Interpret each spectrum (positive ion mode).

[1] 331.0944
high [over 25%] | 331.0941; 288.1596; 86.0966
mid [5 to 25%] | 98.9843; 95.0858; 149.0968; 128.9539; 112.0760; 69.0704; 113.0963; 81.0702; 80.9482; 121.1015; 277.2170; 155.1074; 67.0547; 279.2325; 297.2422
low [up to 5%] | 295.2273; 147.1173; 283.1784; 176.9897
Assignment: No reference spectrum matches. Formula: undetermined. Small ions: 155.1074 C9H15O2+, 149.0968 C10H13O+, 147.1173 C11H15+, 121.1015 C9H13+, 113.0963 C7H13O+, 112.0760 C6H10NO+, 95.0858 C7H11+, 86.0966 C5H12N+, 81.0702 C6H9+, 69.0704 C5H9+, 67.0547 C5H7+. RT 4.6 min.

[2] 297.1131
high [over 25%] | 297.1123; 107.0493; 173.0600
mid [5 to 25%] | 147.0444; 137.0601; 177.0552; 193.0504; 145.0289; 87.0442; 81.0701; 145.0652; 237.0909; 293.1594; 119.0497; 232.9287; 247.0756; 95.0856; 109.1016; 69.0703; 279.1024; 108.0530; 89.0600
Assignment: Best ion formula, uncertain: C18H17O4+. RT 3.9 min.
Ranked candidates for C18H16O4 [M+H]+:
  COc1cc(C=CC(=O)C=Cc2ccc(O)cc2)ccc1O: 0.07
  COc1cc(C=CC(=O)C=Cc2cccc(O)c2)ccc1O: 0.06
  none of these: 0.87
Fragment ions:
  297.1123: C18H17O4+ precursor
  279.1024: C18H15O3+ (loss of H2O)
  247.0756: C17H11O2+ (loss of CH6O2)
  237.0909: C16H13O2+ (loss of C2H4O2)
  193.0504: C10H9O4+
  177.0552: C10H9O3+
  173.0600: C11H9O2+
  147.0444: C9H7O2+
  145.0652: C10H9O+
  145.0289: C9H5O2+
  137.0601: C8H9O2+
  119.0497: C8H7O+
  107.0493: C7H7O+
  95.0856: C7H11+
  87.0442: C4H7O2+
  81.0701: C6H9+
  69.0703: C5H9+

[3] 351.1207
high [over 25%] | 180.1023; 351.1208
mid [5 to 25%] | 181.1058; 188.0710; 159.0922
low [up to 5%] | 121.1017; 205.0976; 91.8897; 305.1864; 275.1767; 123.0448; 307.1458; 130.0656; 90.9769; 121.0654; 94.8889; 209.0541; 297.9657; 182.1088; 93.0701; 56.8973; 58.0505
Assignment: Best ion formula, uncertain: C19H20NaO5+. This ion alone may not settle the call. Much of the strong signal is not assigned to this ion. RT 3.5 min.

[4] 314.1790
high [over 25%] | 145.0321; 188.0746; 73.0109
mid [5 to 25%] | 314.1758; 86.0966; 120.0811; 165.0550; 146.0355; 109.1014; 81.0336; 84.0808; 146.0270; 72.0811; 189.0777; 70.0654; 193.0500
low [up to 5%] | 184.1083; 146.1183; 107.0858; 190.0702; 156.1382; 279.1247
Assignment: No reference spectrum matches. Candidate ion formulas, none certain: C16H28NO3S+ (79% of fragment height). Top candidate: [M+H]+ of C16H27NO3S. Under C16H28NO3S+: fragment formulas: 188.0746 C8H14NO2S+, 165.0550 C9H9O3+, 146.1183 C7H16NO2+, 146.0270 C5H8NO2S+, 145.0321 C6H9O2S+, 120.0811 C8H10N+, 109.1014 C8H13+, 86.0966 C5H12N+, 84.0808 C5H10N+, 81.0336 C5H5O+, 73.0109 C3H5S+, 72.0811 C4H10N+, 70.0654 C4H8N+. RT 2.7 min.

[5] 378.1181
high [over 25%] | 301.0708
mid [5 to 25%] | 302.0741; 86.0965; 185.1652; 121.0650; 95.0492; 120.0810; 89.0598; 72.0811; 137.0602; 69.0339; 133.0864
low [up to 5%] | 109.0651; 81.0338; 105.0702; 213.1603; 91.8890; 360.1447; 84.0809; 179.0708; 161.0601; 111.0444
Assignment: Best ion formula, uncertain: C18H20NO8+. RT 2.8 min.
Fragment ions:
  301.0708: C16H13O6+ (loss of C2H7NO2)
  137.0602: C8H9O2+
  133.0864: C6H13O3+
  121.0650: C8H9O+
  109.0651: C7H9O+
  105.0702: C8H9+
  95.0492: C6H7O+
  89.0598: C4H9O2+
  81.0338: C5H5O+
  69.0339: C4H5O+

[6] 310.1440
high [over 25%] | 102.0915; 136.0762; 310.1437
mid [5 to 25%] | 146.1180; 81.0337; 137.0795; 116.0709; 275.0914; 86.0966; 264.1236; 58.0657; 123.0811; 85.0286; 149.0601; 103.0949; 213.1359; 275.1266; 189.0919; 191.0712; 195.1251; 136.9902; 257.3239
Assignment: C19H20NO3+; most likely C19H19NO3 as [M+H]+. No structure assigned. RT 2.7 min.
Fragment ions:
  310.1437: C19H20NO3+ precursor
  191.0712: C11H11O3+
  189.0919: C12H13O2+
  149.0601: C9H9O2+
  136.0762: C8H10NO+
  123.0811: C8H11O+
  116.0709: C5H10NO2+
  102.0915: C5H12NO+
  86.0966: C5H12N+
  85.0286: C4H5O2+
  81.0337: C5H5O+
  58.0657: C3H8N+

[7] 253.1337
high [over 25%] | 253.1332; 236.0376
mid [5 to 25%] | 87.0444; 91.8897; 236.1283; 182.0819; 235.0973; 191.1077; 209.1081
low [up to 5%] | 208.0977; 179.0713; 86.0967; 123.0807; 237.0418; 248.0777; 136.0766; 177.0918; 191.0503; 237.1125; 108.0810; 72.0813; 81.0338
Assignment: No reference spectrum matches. Formula: undetermined. Small ions: 123.0807 C8H11O+, 108.0810 C7H10N+, 86.0967 C5H12N+, 81.0338 C5H5O+, 72.0813 C4H10N+. RT 2.6 min.

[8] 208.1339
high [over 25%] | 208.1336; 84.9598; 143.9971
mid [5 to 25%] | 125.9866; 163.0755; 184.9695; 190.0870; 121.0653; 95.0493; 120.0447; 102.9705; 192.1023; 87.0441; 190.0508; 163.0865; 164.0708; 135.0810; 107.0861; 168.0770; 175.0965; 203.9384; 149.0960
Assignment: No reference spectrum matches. Formula: undetermined. Mass differences fit C2H7N to 163.0755. Small ions: 149.0960 C10H13O+, 135.0810 C9H11O+, 121.0653 C8H9O+, 107.0861 C8H11+, 95.0493 C6H7O+, 87.0441 C4H7O2+. RT 2.3 min.

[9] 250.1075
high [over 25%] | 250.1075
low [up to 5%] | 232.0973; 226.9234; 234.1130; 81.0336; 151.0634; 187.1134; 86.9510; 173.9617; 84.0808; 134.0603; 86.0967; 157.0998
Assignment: Best ion formula, uncertain: C13H16NO4+. RT 0.7 min.
Fragment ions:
  250.1075: C13H16NO4+ precursor
  232.0973: C13H14NO3+ (loss of H2O)
  151.0634: C8H9NO2+•
  134.0603: C8H8NO+
  86.0967: C5H12N+
  84.0808: C5H10N+
  81.0336: C5H5O+

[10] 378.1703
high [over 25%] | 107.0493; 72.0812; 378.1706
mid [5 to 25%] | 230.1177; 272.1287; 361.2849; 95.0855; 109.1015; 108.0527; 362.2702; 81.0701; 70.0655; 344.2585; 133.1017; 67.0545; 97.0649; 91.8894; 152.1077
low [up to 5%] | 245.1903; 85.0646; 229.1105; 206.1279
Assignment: Best ion formula, uncertain: C23H24NO4+. RT 3.8 min.
Fragment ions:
  378.1706: C23H24NO4+ precursor
  272.1287: C16H18NO3+
  230.1177: C14H16NO2+
  152.1077: C9H14NO+
  133.1017: C10H13+
  109.1015: C8H13+
  107.0493: C7H7O+
  97.0649: C6H9O+
  95.0855: C7H11+
  85.0646: C5H9O+
  81.0701: C6H9+
  72.0812: C4H10N+
  70.0655: C4H8N+
  67.0545: C5H7+

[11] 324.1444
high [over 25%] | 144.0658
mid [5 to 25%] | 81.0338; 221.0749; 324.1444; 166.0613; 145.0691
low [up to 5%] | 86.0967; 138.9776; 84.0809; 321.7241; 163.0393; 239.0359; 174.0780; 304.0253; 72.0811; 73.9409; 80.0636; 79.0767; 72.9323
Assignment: Best ion formula, uncertain: C16H22NO6+. RT 0.9 min.
Fragment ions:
  324.1444: C16H22NO6+ precursor
  163.0393: C9H7O3+
  144.0658: C6H10NO3+
  86.0967: C5H12N+
  84.0809: C5H10N+
  81.0338: C5H5O+

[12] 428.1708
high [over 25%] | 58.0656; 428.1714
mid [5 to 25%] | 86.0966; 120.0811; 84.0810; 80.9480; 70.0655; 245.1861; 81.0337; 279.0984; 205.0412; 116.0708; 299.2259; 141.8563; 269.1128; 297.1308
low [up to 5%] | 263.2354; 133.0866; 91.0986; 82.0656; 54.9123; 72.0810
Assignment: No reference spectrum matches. Formula: undetermined. Small ions: 120.0811 C8H10N+, 116.0708 C5H10NO2+, 86.0966 C5H12N+, 84.0810 C5H10N+, 81.0337 C5H5O+, 70.0655 C4H8N+, 58.0656 C3H8N+. RT 2.9 min.

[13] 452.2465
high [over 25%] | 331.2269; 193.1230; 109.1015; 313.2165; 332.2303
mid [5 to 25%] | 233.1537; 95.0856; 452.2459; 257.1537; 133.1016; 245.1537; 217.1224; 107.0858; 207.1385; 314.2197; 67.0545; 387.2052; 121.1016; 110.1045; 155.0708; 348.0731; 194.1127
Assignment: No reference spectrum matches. Candidate ion formulas, none certain: C24H38NO5S+ (80% of fragment height). Small ions: 155.0708 C8H11O3+, 133.1016 C10H13+, 121.1016 C9H13+, 109.1015 C8H13+, 107.0858 C8H11+, 95.0856 C7H11+, 67.0545 C5H7+. RT 4.2 min.

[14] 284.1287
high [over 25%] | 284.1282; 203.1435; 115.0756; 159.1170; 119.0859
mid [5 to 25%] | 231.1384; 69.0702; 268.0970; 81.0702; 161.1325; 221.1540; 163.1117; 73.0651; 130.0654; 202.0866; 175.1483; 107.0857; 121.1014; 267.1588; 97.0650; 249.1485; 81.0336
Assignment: Best ion formula, uncertain: C17H18NO3+. This ion alone may not settle the call. RT 2.8 min.
Fragment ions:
  284.1282: C17H18NO3+ precursor
  268.0970: C16H14NO3+ (loss of CH4)
  202.0866: C12H12NO2+ (loss of C5H6O)
  163.1117: C11H15O+
  159.1170: C12H15+
  130.0654: C9H8N+
  121.1014: C9H13+
  119.0859: C9H11+
  115.0756: C6H11O2+
  107.0857: C8H11+
  97.0650: C6H9O+
  81.0702: C6H9+
  81.0336: C5H5O+
  73.0651: C4H9O+
  69.0702: C5H9+

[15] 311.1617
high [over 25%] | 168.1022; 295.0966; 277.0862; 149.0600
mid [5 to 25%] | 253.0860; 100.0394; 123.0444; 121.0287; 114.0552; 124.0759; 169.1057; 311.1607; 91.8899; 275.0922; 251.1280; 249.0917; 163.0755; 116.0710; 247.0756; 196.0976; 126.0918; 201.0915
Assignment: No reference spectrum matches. Formula: undetermined. Small ions: 168.1022 C9H14NO2+, 126.0918 C7H12NO+, 124.0759 C7H10NO+, 123.0444 C7H7O2+, 116.0710 C5H10NO2+, 114.0552 C5H8NO2+, 100.0394 C4H6NO2+. RT 3.0 min.

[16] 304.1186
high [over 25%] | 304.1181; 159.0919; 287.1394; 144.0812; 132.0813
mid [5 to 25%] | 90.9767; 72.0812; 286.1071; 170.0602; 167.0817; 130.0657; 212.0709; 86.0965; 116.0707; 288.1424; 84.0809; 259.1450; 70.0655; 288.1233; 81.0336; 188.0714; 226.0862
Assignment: Best ion formula, uncertain: C16H18NO5+. A better scan would help confirm this. RT 2.3 min.

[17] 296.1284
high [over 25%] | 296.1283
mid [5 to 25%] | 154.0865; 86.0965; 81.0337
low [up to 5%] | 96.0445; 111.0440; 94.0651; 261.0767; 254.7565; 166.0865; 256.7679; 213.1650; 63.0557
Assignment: Best ion formula, uncertain: C18H18NO3+. RT 2.6 min.
Fragment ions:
  296.1283: C18H18NO3+ precursor
  166.0865: C9H12NO2+
  154.0865: C8H12NO2+
  111.0440: C6H7O2+
  96.0445: C5H6NO+
  94.0651: C6H8N+
  81.0337: C5H5O+

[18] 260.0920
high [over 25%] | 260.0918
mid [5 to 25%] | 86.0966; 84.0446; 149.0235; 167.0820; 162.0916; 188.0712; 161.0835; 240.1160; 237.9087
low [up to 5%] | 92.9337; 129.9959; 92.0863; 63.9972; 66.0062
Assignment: Best ion formula, uncertain: C14H14NO4+. RT 1.1 min.

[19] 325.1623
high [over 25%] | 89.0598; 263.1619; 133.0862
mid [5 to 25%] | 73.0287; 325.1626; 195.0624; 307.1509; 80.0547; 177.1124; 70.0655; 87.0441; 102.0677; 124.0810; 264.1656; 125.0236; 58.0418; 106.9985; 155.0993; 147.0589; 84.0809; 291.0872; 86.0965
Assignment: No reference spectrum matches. Formula: undetermined. Mass differences fit H2O to 307.1509. Small ions: 133.0862 C6H13O3+, 125.0236 C6H5O3+, 89.0598 C4H9O2+, 87.0441 C4H7O2+, 86.0965 C5H12N+, 84.0809 C5H10N+, 73.0287 C3H5O2+, 70.0655 C4H8N+. RT 2.8 min.

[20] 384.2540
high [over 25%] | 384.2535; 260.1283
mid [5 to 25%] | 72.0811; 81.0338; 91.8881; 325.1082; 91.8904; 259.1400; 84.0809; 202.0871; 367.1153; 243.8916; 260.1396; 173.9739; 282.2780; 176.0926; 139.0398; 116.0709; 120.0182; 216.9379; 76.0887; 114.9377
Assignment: C24H34NO3+; most likely C24H33NO3 as [M+H]+. No structure assigned. RT 3.0 min.

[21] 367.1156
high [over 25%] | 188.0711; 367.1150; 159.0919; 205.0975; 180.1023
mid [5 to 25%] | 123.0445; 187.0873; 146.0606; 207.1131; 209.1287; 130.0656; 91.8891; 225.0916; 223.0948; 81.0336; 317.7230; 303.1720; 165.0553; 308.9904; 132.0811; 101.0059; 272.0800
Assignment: The ion is C19H20NaO6+. This ion alone may not settle the call. RT 3.3 min.

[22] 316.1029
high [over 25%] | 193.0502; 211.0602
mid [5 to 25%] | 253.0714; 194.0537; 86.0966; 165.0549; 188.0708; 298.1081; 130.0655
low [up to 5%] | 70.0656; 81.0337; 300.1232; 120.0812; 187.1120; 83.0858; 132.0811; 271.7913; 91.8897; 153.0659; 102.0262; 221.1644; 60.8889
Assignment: Best ion formula, uncertain: C13H18NO8+. RT 2.7 min.
Fragment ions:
  253.0714: C12H13O6+ (loss of CH5NO2)
  211.0602: C10H11O5+
  193.0502: C10H9O4+
  188.0708: C11H10NO2+
  165.0549: C9H9O3+
  132.0811: C9H10N+
  130.0655: C9H8N+
  120.0812: C8H10N+
  86.0966: C5H12N+
  83.0858: C6H11+
  81.0337: C5H5O+
  70.0656: C4H8N+

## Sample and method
Organism or sample type: Homo sapiens
Mass spectrometer: Q Exactive
Preparation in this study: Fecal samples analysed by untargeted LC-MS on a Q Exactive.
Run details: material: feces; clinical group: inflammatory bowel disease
Project: IBD Stool Samples Metabolomics
Tags: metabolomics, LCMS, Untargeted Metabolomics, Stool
